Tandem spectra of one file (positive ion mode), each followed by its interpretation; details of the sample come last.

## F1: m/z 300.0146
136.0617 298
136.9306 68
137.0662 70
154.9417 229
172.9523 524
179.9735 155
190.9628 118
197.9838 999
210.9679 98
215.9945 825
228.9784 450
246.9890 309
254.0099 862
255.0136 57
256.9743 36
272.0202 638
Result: Formula candidates: C9H11NNaO7S+ (84% of fragment height). Mass differences fit CO to 272.0202, CH2O2 to 254.0099. It comes off at 19 s.

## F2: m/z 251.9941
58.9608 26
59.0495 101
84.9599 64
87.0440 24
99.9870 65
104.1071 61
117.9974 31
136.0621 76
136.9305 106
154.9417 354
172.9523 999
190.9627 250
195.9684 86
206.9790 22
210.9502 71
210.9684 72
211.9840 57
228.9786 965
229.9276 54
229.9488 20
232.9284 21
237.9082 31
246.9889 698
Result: Reads as inorganic or metal-containing ion. It comes off at 20 s.

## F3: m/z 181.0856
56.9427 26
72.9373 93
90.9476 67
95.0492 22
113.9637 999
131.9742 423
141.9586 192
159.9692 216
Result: Tentative composition C10H13O3+. Some main peaks are unassigned, so the spectrum may be mixed. It comes off at 48 s.

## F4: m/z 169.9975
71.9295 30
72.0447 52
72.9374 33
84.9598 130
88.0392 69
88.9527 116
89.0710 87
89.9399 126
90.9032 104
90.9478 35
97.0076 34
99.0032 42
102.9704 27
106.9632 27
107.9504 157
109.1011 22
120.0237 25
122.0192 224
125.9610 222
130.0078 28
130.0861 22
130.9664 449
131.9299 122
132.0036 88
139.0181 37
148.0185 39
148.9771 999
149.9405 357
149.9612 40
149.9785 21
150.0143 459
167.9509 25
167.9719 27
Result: Reads as inorganic or metal-containing ion. It comes off at 63 s.

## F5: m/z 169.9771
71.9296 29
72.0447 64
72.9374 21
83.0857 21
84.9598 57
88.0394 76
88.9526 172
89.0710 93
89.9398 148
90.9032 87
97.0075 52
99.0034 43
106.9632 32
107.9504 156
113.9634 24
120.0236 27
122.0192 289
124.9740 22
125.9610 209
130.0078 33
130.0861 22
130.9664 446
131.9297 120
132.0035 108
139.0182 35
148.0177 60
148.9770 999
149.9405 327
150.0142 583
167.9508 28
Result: Reads as inorganic or metal-containing ion. It comes off at 93 s.

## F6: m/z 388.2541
74.0967 46
87.0442 39
89.0598 999 C4H9O2+
90.0630 29
133.0860 628 C6H13O3+
134.0895 24
177.1123 168 C8H17O4+
221.1381 24
283.1745 20
371.2277 183 C16H35O9+ loss of NH3
372.2313 25
Result: Likely Octaethylene glycol, OCCOCCOCCOCCOCCOCCOCCOCCO (C16H34O9, [M+NH4]+). Likely class: Organooxygen compounds. It comes off at 107 s.
Candidates for C16H34O9 [M+NH4]+, with the chance of each: Octaethylene glycol, OCCOCCOCCOCCOCCOCCOCCOCCO 90% | none of these 10%

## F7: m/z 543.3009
69.0338 112 C4H5O+
80.9480 55
87.0443 359 C4H7O2+
89.0598 999 C4H9O2+
99.0441 258 C5H7O2+
111.0439 96 C6H7O2+
133.0859 448 C6H13O3+
155.0705 282 C8H11O3+
173.0818 62 C8H13O4+
173.1378 54
177.1119 77 C8H17O4+
267.9214 50
451.3362 51
Result: Likely formula C24H46O13 ([M+H]+, ion C24H47O13+). It comes off at 121 s.
Candidates for C24H46O13 [M+H]+, with the chance of each: OCCOCCOCCOCCOCCOC1COC2C(OCCOCCOCCOCCO)COC12 (in silico) 9% | O=C(O)CCCCC(=O)OCCOCCOCCOCCOCCOCCOCCOCCOCCO 4% | none of these 87%

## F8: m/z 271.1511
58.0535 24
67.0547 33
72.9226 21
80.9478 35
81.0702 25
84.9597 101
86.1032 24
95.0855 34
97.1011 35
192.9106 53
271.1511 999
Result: Fragments with one fitting formula: 97.1011 C7H13+, 95.0855 C7H11+, 81.0702 C6H9+, 67.0547 C5H7+. It comes off at 175 s.

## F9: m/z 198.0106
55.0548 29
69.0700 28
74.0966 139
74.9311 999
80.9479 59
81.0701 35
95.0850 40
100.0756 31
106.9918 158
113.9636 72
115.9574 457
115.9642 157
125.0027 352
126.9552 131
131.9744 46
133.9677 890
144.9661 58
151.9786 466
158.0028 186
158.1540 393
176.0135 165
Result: Reads as inorganic or metal-containing ion. It comes off at 212 s.

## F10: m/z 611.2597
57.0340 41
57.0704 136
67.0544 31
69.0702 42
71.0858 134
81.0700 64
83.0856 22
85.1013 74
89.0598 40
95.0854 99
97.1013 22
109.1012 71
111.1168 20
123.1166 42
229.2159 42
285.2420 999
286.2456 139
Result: Fragments with one fitting formula: 109.1012 C8H13+, 95.0854 C7H11+, 85.1013 C6H13+, 81.0700 C6H9+, 71.0858 C5H11+, 57.0704 C4H9+. It comes off at 220 s.

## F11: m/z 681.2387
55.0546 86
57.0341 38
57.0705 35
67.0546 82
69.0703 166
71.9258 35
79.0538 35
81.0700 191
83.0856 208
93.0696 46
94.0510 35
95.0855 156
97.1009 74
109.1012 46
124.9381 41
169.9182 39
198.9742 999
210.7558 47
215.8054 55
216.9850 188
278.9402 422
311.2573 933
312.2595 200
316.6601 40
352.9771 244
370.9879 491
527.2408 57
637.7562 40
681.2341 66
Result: Fragments with one fitting formula: 97.1009 C7H13+, 95.0855 C7H11+, 83.0856 C6H11+, 81.0700 C6H9+, 69.0703 C5H9+, 67.0546 C5H7+, 55.0546 C4H7+. It comes off at 231 s.

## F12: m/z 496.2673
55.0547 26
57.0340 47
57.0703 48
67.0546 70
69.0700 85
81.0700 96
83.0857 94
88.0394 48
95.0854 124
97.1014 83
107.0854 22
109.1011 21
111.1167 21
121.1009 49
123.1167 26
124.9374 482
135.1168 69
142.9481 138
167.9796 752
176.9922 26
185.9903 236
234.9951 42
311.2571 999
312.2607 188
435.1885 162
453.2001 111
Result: The ion is C22H43NO9P+. It comes off at 233 s.

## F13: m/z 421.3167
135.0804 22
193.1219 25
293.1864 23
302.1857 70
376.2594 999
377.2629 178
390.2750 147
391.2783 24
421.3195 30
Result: Formula candidates: C23H41N4O3+ (64% of fragment height). Mass differences fit CH5N to 390.2750, C2H7N to 376.2594. It comes off at 233 s.

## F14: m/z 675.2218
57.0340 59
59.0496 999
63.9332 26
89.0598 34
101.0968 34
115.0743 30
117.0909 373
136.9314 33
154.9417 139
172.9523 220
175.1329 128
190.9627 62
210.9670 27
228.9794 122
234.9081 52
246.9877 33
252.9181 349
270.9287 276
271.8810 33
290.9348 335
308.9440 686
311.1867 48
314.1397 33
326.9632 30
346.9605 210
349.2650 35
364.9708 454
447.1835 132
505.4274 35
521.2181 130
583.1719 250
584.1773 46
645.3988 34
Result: Fragments with one fitting formula: 59.0496 C3H7O+, 57.0340 C3H5O+. It comes off at 236 s.

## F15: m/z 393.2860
57.0703 119 C4H9+
80.9481 33
149.0237 103 C8H5O3+
150.0271 62
293.1849 49 C16H25N2O3+
302.1873 34
308.1962 24
311.1257 86
375.2500 21
376.2596 999 C21H34N3O3+ loss of NH3
377.2631 235
Result: Tentative composition C21H37N4O3+. It comes off at 245 s.
Candidates for C21H33N3O3 [M+NH4]+, with the chance of each: CC(C)(C)C(=O)Nc1cc(NC(=O)C(C)(C)C)cc(NC(=O)C(C)(C)C)c1 25% | none of these 75%

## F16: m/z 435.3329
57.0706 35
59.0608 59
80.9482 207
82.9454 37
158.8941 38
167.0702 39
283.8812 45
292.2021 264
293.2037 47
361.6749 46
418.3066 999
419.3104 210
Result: Formula candidates: C24H43N4O3+ (52% of fragment height). Top candidate: [M+H]+ of C24H42N4O3. If C24H43N4O3+: main product ions: 418.3066 C24H40N3O3+, 292.2021 C16H26N3O2+, 59.0608 C2H7N2+. Mass differences fit NH3 to 418.3066. It comes off at 260 s.

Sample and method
Source: Leptospira
Mass spectrometer: Q Exactive
Preparation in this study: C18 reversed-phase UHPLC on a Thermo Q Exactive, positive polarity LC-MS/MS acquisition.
Method: C18 RP-UHPLC Q Exactive positive mode
Medium: EMJH medium
Tags: Metabolomics, Leptospira
